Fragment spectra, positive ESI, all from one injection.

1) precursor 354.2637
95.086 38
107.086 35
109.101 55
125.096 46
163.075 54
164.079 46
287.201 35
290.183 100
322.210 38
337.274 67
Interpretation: Ion C20H36NO4+, likely [M+NH4]+ of C20H32O4; structure open. Estimated probability 0.87. tR 10.7 min.
Annotated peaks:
95.086 = C7H11+
107.086 = C8H11+
109.101 = C8H13+
125.096 = C8H13O+
163.075 = C10H11O2+
287.201 = C19H27O2+ (CH9NO2 lost)

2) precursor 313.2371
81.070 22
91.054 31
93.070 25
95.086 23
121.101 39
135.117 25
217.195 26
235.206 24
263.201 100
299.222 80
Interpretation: A weak lead: FA 17:2;O2 methyl ester, C18H32O4, [M+H]+. Estimated probability 0.53. tR 10.7 min.
Annotated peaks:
81.070 = C6H9+
91.054 = C7H7+
93.070 = C7H9+
95.086 = C7H11+
121.101 = C9H13+
135.117 = C10H15+
217.195 = C16H25+ (C2H8O4 lost)
235.206 = C16H27O+ (C2H6O3 lost)
263.201 = C17H27O2+ (CH6O2 lost)
299.222 = C17H31O4+ (CH2 lost)

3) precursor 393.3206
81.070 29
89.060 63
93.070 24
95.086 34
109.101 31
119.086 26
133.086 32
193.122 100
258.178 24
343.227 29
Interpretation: Ion C21H45O6+, likely [M+H]+ of C21H44O6; structure open. Likely class: Organooxygen compounds. This scan alone may not settle the call. Estimated probability 0.88. tR 10.8 min.
Annotated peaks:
81.070 = C6H9+
93.070 = C7H9+
95.086 = C7H11+
109.101 = C8H13+
119.086 = C9H11+
193.122 = C12H17O2+

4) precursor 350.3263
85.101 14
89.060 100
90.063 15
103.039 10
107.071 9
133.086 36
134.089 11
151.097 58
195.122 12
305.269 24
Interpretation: Tentatively 2-[2-(2-tridecoxyethoxy)ethoxy]ethanol, CCCCCCCCCCCCCOCCOCCOCCO or a related isomer (C19H40O4, [M+NH4]+). Likely class: Organooxygen compounds. Estimated probability 0.55. tR 10.8 min.
Annotated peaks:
85.101 = C6H13+
103.039 = C4H7O3+
107.071 = C4H11O3+
151.097 = C6H15O4+
305.269 = C17H37O4+ (C2H7N lost)
Candidates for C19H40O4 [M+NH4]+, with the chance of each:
2-[2-(2-tridecoxyethoxy)ethoxy]ethanol, CCCCCCCCCCCCCOCCOCCOCCO, p=0.55
none of these, p=0.45

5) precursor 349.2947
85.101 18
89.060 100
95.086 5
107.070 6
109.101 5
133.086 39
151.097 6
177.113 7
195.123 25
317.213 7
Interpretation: Tentatively 2-[2-[2-(2-undecoxyethoxy)ethoxy]ethoxy]ethanol, CCCCCCCCCCCOCCOCCOCCOCCO or a related isomer (C19H40O5, [M+H]+). Estimated probability 0.54. tR 10.8 min.
Annotated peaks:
85.101 = C6H13+
95.086 = C7H11+
107.070 = C4H11O3+
109.101 = C8H13+
151.097 = C6H15O4+
195.123 = C8H19O5+
Candidates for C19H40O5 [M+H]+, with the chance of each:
2-[2-[2-(2-undecoxyethoxy)ethoxy]ethoxy]ethanol, CCCCCCCCCCCOCCOCCOCCOCCO, p=0.54
2-[2-[2-[2-(3-methyldecoxy)ethoxy]ethoxy]ethoxy]ethanol, CCCCCCCC(C)CCOCCOCCOCCOCCO, p=0.05
none of these, p=0.41

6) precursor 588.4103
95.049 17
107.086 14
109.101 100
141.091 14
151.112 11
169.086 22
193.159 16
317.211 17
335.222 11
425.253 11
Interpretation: Ion C31H58NO9+, likely [M+NH4]+ of C31H54O9; structure open. Estimated probability 0.90. tR 10.8 min.
Annotated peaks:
95.049 = C6H7O+
107.086 = C8H11+
109.101 = C8H13+
141.091 = C8H13O2+
151.112 = C10H15O+
169.086 = C9H13O3+
193.159 = C13H21O+
317.211 = C20H29O3+

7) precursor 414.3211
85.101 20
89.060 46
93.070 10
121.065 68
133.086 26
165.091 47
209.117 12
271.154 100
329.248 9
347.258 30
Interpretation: Ion C23H44NO5+, likely [M+NH4]+ of C23H40O5; structure open. Estimated probability 0.97. tR 10.8 min.
Annotated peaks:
85.101 = C6H13+
93.070 = C7H9+
121.065 = C8H9O+
165.091 = C10H13O2+
209.117 = C12H17O3+
271.154 = C14H23O5+
329.248 = C22H33O2+ (CH11NO3 lost)
347.258 = C22H35O3+ (CH9NO2 lost)
Candidates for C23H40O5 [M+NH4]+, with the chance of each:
CCCCCCC(C)(C)c1ccc(OCCOCCOCCOCCO)cc1, p=0.30
none of these, p=0.70

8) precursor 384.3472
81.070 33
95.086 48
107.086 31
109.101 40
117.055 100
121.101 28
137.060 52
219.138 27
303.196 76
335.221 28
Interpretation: Ion formula probably C23H46NO3+. This scan alone may not settle the call. Estimated probability 0.80. tR 10.8 min.
Annotated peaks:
81.070 = C6H9+
95.086 = C7H11+
107.086 = C8H11+
109.101 = C8H13+
117.055 = C5H9O3+
121.101 = C9H13+
137.060 = C8H9O2+

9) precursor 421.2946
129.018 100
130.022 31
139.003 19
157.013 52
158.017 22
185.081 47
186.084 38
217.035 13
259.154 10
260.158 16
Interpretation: The ion is C25H41O5+. This scan alone may not settle the call. Estimated probability 0.97. tR 10.8 min.
Annotated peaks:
129.018 = C5H5O4+
157.013 = C6H5O5+
185.081 = C9H13O4+
259.154 = C13H23O5+

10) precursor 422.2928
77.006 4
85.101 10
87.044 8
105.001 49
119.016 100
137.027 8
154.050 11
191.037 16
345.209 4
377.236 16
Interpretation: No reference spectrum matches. Tentative formulas, best first: C21H44NO5S+ (score 0.26, explains 100%). Mass differences fit C2H7N to 377.236. Small ions: 154.050 C7H8NO3+, 87.044 C4H7O2+, 85.101 C6H13+. tR 10.9 min.

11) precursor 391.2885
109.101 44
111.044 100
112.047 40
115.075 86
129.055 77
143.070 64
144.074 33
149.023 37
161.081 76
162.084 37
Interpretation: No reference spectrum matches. Formula: undetermined. Small ions: 161.081 C7H13O4+, 143.070 C7H11O3+, 129.055 C6H9O3+, 115.075 C6H11O2+, 111.044 C6H7O2+, 109.101 C8H13+. tR 10.9 min.

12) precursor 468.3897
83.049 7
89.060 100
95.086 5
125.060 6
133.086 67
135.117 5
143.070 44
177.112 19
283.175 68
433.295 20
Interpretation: Ion C24H54NO7+, likely [M+NH4]+ of C24H50O7; structure open. Likely class: Organooxygen compounds. Estimated probability 0.80. tR 10.9 min.
Annotated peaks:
83.049 = C5H7O+
95.086 = C7H11+
125.060 = C7H9O2+
135.117 = C10H15+
143.070 = C7H11O3+
283.175 = C12H27O7+
Candidates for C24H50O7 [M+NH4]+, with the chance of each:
Hexaethylene glycol monododecyl ether, CCCCCCCCCCCCOCCOCCOCCOCCOCCOCCO, p=0.38
CCCCCCCCCCC(C)OCCOCCOCCOCCOCCOCCO (in silico), p=0.05
none of these, p=0.57

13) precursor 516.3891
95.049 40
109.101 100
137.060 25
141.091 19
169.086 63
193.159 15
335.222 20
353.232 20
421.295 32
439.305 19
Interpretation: Ion C28H54NO7+, likely [M+NH4]+ of C28H50O7; structure open. This scan alone may not settle the call. Estimated probability 0.76. tR 10.9 min.
Annotated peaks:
95.049 = C6H7O+
109.101 = C8H13+
137.060 = C8H9O2+
141.091 = C8H13O2+
169.086 = C9H13O3+
193.159 = C13H21O+
421.295 = C25H41O5+ (C3H13NO2 lost)
439.305 = C25H43O6+ (C3H11NO lost)

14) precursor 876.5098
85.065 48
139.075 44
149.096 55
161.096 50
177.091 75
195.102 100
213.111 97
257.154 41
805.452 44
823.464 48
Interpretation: Tentatively CC1=CC(C)CC2(C)CCC(O2)C23CCC(C)(CC(O2)C2OC(C)(CC2=O)C2OC4(CCCC(O4)C(C)C(=O)OC4CC(C5(O)OCCC(C)C5O)OC4C=C1)CCC2O)O3 or a related isomer (C47H70O14, [M+NH4]+). Estimated probability 0.51. tR 10.9 min.
Annotated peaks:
85.065 = C5H9O+
139.075 = C8H11O2+
149.096 = C10H13O+
161.096 = C11H13O+
177.091 = C11H13O2+
195.102 = C11H15O3+
213.111 = C11H17O4+
257.154 = C17H21O2+
805.452 = C47H65O11+ (H9NO3 lost)
823.464 = C47H67O12+ (2 H2O + NH3 lost)

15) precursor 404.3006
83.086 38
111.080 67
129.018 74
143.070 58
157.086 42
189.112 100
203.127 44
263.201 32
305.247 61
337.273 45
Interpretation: Ion C21H42NO6+, likely [M+NH4]+ of C21H38O6; structure open. Estimated probability 0.85. tR 10.9 min.
Annotated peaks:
83.086 = C6H11+
111.080 = C7H11O+
129.018 = C5H5O4+
143.070 = C7H11O3+
157.086 = C8H13O3+
189.112 = C9H17O4+
203.127 = C10H19O4+
305.247 = C20H33O2+ (CH9NO4 lost)

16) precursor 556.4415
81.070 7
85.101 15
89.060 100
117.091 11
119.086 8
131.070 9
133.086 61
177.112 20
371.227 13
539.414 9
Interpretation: Tentatively Octaethylene glycol monododecyl ether, CCCCCCCCCCCCOCCOCCOCCOCCOCCOCCOCCOCCO or a related isomer (C28H58O9, [M+NH4]+). Estimated probability 0.54. tR 11.0 min.
Annotated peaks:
81.070 = C6H9+
85.101 = C6H13+
89.060 = C4H9O2+
117.091 = C6H13O2+
119.086 = C9H11+
131.070 = C6H11O3+
133.086 = C6H13O3+
177.112 = C8H17O4+
371.227 = C16H35O9+
Candidates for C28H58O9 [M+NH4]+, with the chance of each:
Octaethylene glycol monododecyl ether, CCCCCCCCCCCCOCCOCCOCCOCCOCCOCCOCCOCCO, p=0.54
none of these, p=0.46

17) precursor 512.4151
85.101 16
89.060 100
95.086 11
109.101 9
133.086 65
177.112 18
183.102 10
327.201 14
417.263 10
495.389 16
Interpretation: Tentatively Dodecylheptaglycol, CCCCCCCCCCCCOCCOCCOCCOCCOCCOCCOCCO or a related isomer (C26H54O8, [M+NH4]+). Estimated probability 0.66. tR 11.0 min.
Annotated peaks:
85.101 = C6H13+
89.060 = C4H9O2+
95.086 = C7H11+
109.101 = C8H13+
133.086 = C6H13O3+
177.112 = C8H17O4+
183.102 = C10H15O3+
327.201 = C14H31O8+
495.389 = C26H55O8+ (NH3 lost)
Candidates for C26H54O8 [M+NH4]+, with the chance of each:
Dodecylheptaglycol, CCCCCCCCCCCCOCCOCCOCCOCCOCCOCCOCCO, p=0.66
none of these, p=0.34

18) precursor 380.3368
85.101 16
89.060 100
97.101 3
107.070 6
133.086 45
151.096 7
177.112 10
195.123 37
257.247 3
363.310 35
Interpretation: [M+NH4]+ of C20H42O5; probably 3,6,9,12-Tetraoxatetracosan-1-ol, CCCCCCCCCCCCOCCOCCOCCOCCO or a near isomer. Estimated probability 0.83. tR 11.0 min.
Annotated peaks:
85.101 = C6H13+
107.070 = C4H11O3+
151.096 = C6H15O4+
195.123 = C8H19O5+
363.310 = C20H43O5+ (NH3 lost)
Candidates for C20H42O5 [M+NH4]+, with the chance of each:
3,6,9,12-Tetraoxatetracosan-1-ol, CCCCCCCCCCCCOCCOCCOCCOCCO, p=0.83
2-[2-[2-[2-(3-methylundecoxy)ethoxy]ethoxy]ethoxy]ethanol, CCCCCCCCC(C)CCOCCOCCOCCOCCO, p=0.06
none of these, p=0.11

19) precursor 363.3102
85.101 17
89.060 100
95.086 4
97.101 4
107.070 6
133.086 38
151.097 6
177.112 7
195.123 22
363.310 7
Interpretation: Tentatively 3,6,9,12-Tetraoxatetracosan-1-ol, CCCCCCCCCCCCOCCOCCOCCOCCO or a related isomer (C20H42O5, [M+H]+). Likely class: Organooxygen compounds. Estimated probability 0.58. tR 11.0 min.
Annotated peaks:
85.101 = C6H13+
107.070 = C4H11O3+
151.097 = C6H15O4+
195.123 = C8H19O5+
363.310 = precursor
Candidates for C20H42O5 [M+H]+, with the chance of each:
3,6,9,12-Tetraoxatetracosan-1-ol, CCCCCCCCCCCCOCCOCCOCCOCCO, p=0.30
2-[2-[2-[2-(3-methylundecoxy)ethoxy]ethoxy]ethoxy]ethanol, CCCCCCCCC(C)CCOCCOCCOCCOCCO, p=0.03
none of these, p=0.67

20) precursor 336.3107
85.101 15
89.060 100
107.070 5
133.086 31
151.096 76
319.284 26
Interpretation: [M+NH4]+ of C18H38O4; probably Triethylene Glycol Monododecyl Ether, CCCCCCCCCCCCOCCOCCOCCO or a near isomer. Likely class: Organooxygen compounds. Estimated probability 0.72. tR 11.0 min.
Annotated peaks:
85.101 = C6H13+
107.070 = C4H11O3+
151.096 = C6H15O4+
319.284 = C18H39O4+ (NH3 lost)
Candidates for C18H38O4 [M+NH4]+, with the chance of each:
Triethylene Glycol Monododecyl Ether, CCCCCCCCCCCCOCCOCCOCCO, p=0.72
2-[2-[2-(10-methylundecoxy)ethoxy]ethoxy]ethanol, CC(C)CCCCCCCCCOCCOCCOCCO, p=0.06
2-[2-[2-(3-methylundecoxy)ethoxy]ethoxy]ethanol, CCCCCCCCC(C)CCOCCOCCOCCO, p=0.05
2-[2-[2-(9-methylundecoxy)ethoxy]ethoxy]ethanol, CCC(C)CCCCCCCCOCCOCCOCCO, p=0.04
2-[2-[2-(5-methylundecoxy)ethoxy]ethoxy]ethanol, CCCCCCC(C)CCCCOCCOCCOCCO, p=0.03
none of these, p=0.10

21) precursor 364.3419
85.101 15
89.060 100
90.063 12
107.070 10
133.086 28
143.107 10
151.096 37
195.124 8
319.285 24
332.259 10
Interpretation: Ion C20H46NO4+, likely [M+NH4]+ of C20H42O4; structure open. Estimated probability 0.88. tR 11.0 min.
Annotated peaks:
85.101 = C6H13+
107.070 = C4H11O3+
143.107 = C8H15O2+
151.096 = C6H15O4+
319.285 = C18H39O4+ (C2H7N lost)
Candidates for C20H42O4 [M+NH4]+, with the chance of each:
2-[2-(2-tetradecoxyethoxy)ethoxy]ethanol, CCCCCCCCCCCCCCOCCOCCOCCO, p=0.52
none of these, p=0.48

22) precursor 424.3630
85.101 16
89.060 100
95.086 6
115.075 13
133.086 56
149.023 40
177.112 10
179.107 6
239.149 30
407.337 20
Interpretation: [M+NH4]+ of C22H46O6; probably Laureth-5, CCCCCCCCCCCCOCCOCCOCCOCCOCCO or a near isomer. Likely class: Organooxygen compounds. Estimated probability 0.78. tR 11.0 min.
Annotated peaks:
85.101 = C6H13+
95.086 = C7H11+
115.075 = C6H11O2+
179.107 = C11H15O2+
239.149 = C10H23O6+
407.337 = C22H47O6+ (NH3 lost)
Candidates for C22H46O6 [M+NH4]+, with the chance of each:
Laureth-5, CCCCCCCCCCCCOCCOCCOCCOCCOCCO, p=0.78
none of these, p=0.22

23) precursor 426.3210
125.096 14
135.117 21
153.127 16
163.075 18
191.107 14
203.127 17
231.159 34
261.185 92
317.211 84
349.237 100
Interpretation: Ion formula probably C24H44NO5+. Estimated probability 0.65. tR 11.1 min.
Annotated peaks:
125.096 = C8H13O+
135.117 = C10H15+
153.127 = C10H17O+
163.075 = C10H11O2+
191.107 = C12H15O2+
203.127 = C10H19O4+
231.159 = C12H23O4+
349.237 = C21H33O4+ (C3H11NO lost)

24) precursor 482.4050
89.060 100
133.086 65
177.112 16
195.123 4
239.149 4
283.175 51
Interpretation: Ion C25H56NO7+, likely [M+NH4]+ of C25H52O7; structure open. Estimated probability 0.89. tR 11.1 min.
Annotated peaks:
195.123 = C8H19O5+
283.175 = C12H27O7+
Candidates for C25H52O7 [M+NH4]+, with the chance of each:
CCCCCCCCCCCCCOCCOCCOCCOCCOCCOCCO, p=0.27
CCCCCCCCCCCC(C)OCCOCCOCCOCCOCCOCCO (in silico), p=0.08
none of these, p=0.65

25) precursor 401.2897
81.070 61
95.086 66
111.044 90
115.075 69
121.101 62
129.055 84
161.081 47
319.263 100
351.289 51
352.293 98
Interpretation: Ion C22H41O6+, likely [M+H]+ of C22H40O6; structure open. Estimated probability 0.82. tR 11.2 min.
Annotated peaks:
81.070 = C6H9+
95.086 = C7H11+
111.044 = C6H7O2+
115.075 = C6H11O2+
121.101 = C9H13+
129.055 = C6H9O3+
161.081 = C7H13O4+
319.263 = C21H35O2+ (CH6O4 lost)

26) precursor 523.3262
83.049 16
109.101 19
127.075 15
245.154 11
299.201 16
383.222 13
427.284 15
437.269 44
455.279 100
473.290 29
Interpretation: Ion C29H47O8+, likely [M+H]+ of C29H46O8; structure open. Estimated probability 0.89. tR 11.2 min.
Annotated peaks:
83.049 = C5H7O+
109.101 = C8H13+
127.075 = C7H11O2+
245.154 = C16H21O2+
299.201 = C20H27O2+
427.284 = C27H39O4+ (C2H8O4 lost)
437.269 = C28H37O4+ (CH10O4 lost)
455.279 = C28H39O5+ (CH8O3 lost)
473.290 = C28H41O6+ (CH6O2 lost)

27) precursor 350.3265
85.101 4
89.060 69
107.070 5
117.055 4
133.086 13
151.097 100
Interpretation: Tentatively 2-[2-(2-tridecoxyethoxy)ethoxy]ethanol, CCCCCCCCCCCCCOCCOCCOCCO or a related isomer (C19H40O4, [M+NH4]+). Estimated probability 0.50. tR 11.2 min.
Annotated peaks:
107.070 = C4H11O3+
151.097 = C6H15O4+
Candidates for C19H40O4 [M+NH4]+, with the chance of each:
2-[2-(2-tridecoxyethoxy)ethoxy]ethanol, CCCCCCCCCCCCCOCCOCCOCCO, p=0.50
2-[2-(2-tridecan-2-yloxyethoxy)ethoxy]ethanol, CCCCCCCCCCCC(C)OCCOCCOCCO, p=0.09
none of these, p=0.41

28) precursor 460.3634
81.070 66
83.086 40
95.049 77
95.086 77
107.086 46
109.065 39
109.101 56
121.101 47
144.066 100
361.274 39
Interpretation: Ion formula probably C25H50NO6+. This scan alone may not settle the call. Estimated probability 0.79. tR 11.2 min.
Annotated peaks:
81.070 = C6H9+
83.086 = C6H11+
95.049 = C6H7O+
95.086 = C7H11+
107.086 = C8H11+
109.065 = C7H9O+
109.101 = C8H13+
121.101 = C9H13+
361.274 = C23H37O3+ (C2H13NO3 lost)

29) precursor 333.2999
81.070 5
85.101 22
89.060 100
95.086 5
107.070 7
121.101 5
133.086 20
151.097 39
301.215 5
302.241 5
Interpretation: Tentatively 2-[2-(2-tridecoxyethoxy)ethoxy]ethanol, CCCCCCCCCCCCCOCCOCCOCCO or a related isomer (C19H40O4, [M+H]+). Likely class: Organooxygen compounds. Estimated probability 0.51. tR 11.2 min.
Annotated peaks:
81.070 = C6H9+
85.101 = C6H13+
95.086 = C7H11+
107.070 = C4H11O3+
121.101 = C9H13+
151.097 = C6H15O4+
Candidates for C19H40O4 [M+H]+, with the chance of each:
2-[2-(2-tridecoxyethoxy)ethoxy]ethanol, CCCCCCCCCCCCCOCCOCCOCCO, p=0.18
none of these, p=0.82

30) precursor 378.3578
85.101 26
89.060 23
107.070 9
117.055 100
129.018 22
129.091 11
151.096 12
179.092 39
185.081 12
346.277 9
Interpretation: Ion C21H48NO4+, likely [M+NH4]+ of C21H44O4; structure open. This scan alone may not settle the call. Estimated probability 0.83. tR 11.2 min.
Annotated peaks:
85.101 = C6H13+
107.070 = C4H11O3+
117.055 = C5H9O3+
129.091 = C7H13O2+
151.096 = C6H15O4+
Candidates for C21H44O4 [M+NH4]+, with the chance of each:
2-[2-(2-pentadecoxyethoxy)ethoxy]ethanol, CCCCCCCCCCCCCCCOCCOCCOCCO, p=0.43
none of these, p=0.57

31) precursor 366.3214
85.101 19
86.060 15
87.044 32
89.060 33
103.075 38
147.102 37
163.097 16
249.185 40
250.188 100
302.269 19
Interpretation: Ion C19H44NO5+, likely [M+NH4]+ of C19H40O5; structure open. This scan alone may not settle the call. Estimated probability 0.82. tR 11.2 min.
Annotated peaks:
85.101 = C6H13+
87.044 = C4H7O2+
103.075 = C5H11O2+
147.102 = C7H15O3+
163.097 = C7H15O4+
302.269 = C17H36NO3+ (C2H8O2 lost)

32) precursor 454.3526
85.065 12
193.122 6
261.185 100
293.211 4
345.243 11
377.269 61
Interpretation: The ion is C26H48NO5+. This ion alone may not settle the call. Some main peaks are unassigned, so the spectrum may be mixed. tR 11.3 min.

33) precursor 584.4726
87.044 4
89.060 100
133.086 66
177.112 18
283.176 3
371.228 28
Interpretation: Tentatively CCCCCCCCCCCCCCOCCOCCOCCOCCOCCOCCOCCOCCO or a related isomer (C30H62O9, [M+NH4]+). Estimated probability 0.60. tR 11.3 min.
Annotated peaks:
87.044 = C4H7O2+
89.060 = C4H9O2+
133.086 = C6H13O3+
177.112 = C8H17O4+
371.228 = C16H35O9+
Candidates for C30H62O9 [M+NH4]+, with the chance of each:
CCCCCCCCCCCCCCOCCOCCOCCOCCOCCOCCOCCOCCO, p=0.60
none of these, p=0.40

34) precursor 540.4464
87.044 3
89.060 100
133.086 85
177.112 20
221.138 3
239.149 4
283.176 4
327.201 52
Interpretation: Tentatively CCCCCCCCCCCCCCOCCOCCOCCOCCOCCOCCOCCO or a related isomer (C28H58O8, [M+NH4]+). Likely class: Organooxygen compounds. Estimated probability 0.60. tR 11.4 min.
Annotated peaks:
239.149 = C10H23O6+
327.201 = C14H31O8+
Candidates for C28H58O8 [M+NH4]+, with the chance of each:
CCCCCCCCCCCCCCOCCOCCOCCOCCOCCOCCOCCO, p=0.60
none of these, p=0.40

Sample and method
MS platform: Q Exactive
Preparation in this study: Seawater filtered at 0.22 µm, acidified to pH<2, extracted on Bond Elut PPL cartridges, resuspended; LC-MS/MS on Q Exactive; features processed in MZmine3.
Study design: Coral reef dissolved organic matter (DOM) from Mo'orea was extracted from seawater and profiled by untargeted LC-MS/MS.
Method: Q Exactive LC-MS/MS, PPL extract
Run type: standard
Dataset: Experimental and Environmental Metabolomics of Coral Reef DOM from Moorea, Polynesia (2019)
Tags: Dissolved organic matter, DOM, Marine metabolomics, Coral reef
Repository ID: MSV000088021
